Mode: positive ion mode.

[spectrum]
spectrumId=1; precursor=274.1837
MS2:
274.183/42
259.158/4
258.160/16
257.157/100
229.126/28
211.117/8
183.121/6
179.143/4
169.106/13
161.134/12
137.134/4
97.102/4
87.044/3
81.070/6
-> Tentative composition C14H28NO2S+. Estimated probability 0.61. Observed at 5.9 min.
Peak formulas, by exact mass: 274.183 C14H28NO2S+ precursor | 257.157 C14H25O2S+ (loss of NH3) | 229.126 C12H21O2S+ (loss of C2H7N) | 211.117 C12H19OS+ (loss of C2H9NO) | 183.121 C11H19S+ (loss of C3H9NO2) | 169.106 C10H17S+ | 81.070 C6H9+

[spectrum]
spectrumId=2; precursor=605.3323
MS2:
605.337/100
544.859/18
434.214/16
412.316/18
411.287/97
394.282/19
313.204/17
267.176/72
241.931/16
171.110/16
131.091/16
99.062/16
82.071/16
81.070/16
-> Tentative composition C33H49O10+. Observed at 6.0 min.

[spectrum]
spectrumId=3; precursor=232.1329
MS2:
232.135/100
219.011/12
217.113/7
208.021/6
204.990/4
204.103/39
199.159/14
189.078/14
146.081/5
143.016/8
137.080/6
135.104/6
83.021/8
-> Tentative composition C14H18NO2+. Observed at 5.9 min.

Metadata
Source: Mus musculus
MS platform: maXis
Preparation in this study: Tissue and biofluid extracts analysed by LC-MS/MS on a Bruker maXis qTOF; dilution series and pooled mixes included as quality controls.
Study design: Metabolomics of a mouse model of autism induced by maternal immune stimulation (poly I:C) in pregnant mice, with offspring or dams carrying or not Streptococcus colonization. Many tissues and biofluids (feces, brain, liver, placenta, intestine, serum, urine) were sampled.
Material: urine
Treatment: poly I:C, Streptococcus
Study: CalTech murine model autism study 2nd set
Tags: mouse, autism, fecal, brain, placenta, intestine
